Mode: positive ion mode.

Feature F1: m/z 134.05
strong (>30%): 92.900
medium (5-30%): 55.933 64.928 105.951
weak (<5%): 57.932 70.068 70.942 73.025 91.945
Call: Likely inorganic or metal-containing ion. RT 1187 s.

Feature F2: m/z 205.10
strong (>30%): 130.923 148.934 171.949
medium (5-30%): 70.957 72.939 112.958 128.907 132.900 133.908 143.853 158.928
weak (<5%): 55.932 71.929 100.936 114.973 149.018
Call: Likely inorganic or metal-containing ion. RT 1188 s.

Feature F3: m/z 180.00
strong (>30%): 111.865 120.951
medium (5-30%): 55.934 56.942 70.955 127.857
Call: Likely inorganic or metal-containing ion. This scan alone may not settle the call. RT 1188 s.

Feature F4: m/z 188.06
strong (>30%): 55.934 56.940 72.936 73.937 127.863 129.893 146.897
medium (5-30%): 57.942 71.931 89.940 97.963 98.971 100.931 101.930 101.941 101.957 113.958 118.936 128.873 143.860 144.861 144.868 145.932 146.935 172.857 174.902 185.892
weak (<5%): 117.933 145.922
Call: Likely inorganic or metal-containing ion. This scan alone may not settle the call. RT 1187 s.

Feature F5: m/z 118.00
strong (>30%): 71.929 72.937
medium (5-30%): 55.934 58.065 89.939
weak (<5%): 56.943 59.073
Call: Likely inorganic or metal-containing ion. RT 1188 s.

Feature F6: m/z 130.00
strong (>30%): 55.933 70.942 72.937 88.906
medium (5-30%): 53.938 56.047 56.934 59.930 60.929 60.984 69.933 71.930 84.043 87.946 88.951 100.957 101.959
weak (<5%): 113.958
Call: Likely inorganic or metal-containing ion. RT 1188 s.

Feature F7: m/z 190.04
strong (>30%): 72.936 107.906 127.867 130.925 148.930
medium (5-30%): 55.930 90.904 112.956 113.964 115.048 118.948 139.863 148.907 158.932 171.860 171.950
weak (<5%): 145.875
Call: Likely inorganic or metal-containing ion. RT 1187 s.

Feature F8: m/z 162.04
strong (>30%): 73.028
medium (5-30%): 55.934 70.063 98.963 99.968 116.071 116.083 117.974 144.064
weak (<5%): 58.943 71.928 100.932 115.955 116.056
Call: Low-mass fragments fit 73.028 C3H5O2+. Formula: undetermined. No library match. RT 1186 s.

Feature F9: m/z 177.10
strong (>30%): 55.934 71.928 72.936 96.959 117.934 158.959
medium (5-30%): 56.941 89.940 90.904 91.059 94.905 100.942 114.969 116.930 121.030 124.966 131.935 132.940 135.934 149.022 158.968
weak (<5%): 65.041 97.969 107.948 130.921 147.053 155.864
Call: Likely inorganic or metal-containing ion. RT 1188 s.

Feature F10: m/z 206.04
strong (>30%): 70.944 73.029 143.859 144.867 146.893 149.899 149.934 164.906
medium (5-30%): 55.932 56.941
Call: Likely inorganic or metal-containing ion. RT 1187 s.

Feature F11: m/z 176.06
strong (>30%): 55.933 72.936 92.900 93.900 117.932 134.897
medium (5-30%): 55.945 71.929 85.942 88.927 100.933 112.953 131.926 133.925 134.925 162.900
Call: Likely inorganic or metal-containing ion. RT 1186 s.

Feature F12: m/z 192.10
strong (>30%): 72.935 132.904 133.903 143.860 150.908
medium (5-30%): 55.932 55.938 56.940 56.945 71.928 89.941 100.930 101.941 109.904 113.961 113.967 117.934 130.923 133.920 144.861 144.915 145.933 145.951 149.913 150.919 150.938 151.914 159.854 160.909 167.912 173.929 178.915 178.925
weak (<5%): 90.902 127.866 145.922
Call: Likely inorganic or metal-containing ion. This scan alone may not settle the call. RT 1187 s.

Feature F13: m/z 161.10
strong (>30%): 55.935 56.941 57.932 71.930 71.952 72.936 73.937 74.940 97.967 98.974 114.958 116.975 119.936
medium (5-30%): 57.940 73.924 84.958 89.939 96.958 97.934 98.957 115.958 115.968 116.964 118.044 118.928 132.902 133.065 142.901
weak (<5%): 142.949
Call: Likely inorganic or metal-containing ion. RT 1188 s.

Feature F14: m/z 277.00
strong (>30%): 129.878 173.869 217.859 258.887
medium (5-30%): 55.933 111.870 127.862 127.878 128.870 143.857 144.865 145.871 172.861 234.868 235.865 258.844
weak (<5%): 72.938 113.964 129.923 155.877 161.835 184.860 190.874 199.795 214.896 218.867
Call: Likely inorganic or metal-containing ion. RT 1188 s.

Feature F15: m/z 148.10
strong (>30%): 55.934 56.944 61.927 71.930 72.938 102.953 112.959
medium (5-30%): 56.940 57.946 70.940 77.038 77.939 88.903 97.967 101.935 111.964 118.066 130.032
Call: Likely inorganic or metal-containing ion. This scan alone may not settle the call. RT 1187 s.

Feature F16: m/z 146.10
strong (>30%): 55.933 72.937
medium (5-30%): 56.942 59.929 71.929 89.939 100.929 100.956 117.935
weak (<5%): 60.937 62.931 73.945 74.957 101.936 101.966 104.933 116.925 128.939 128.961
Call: Likely inorganic or metal-containing ion. RT 1187 s.

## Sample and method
Organism or sample type: Mus musculus
Mass spectrometer: ABI Sciex 5600 TripleTOF
Preparation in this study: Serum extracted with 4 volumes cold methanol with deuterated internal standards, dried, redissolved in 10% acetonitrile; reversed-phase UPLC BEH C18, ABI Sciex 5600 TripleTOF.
This injection: genotype: Ahr heterozygous (Ahr+/-); treatment: none (chow diet); material: serum; chromatography: Reversed phase; ACQUITY UPLC BEH C18 (100 x 2.1mm,1.7um)
Project: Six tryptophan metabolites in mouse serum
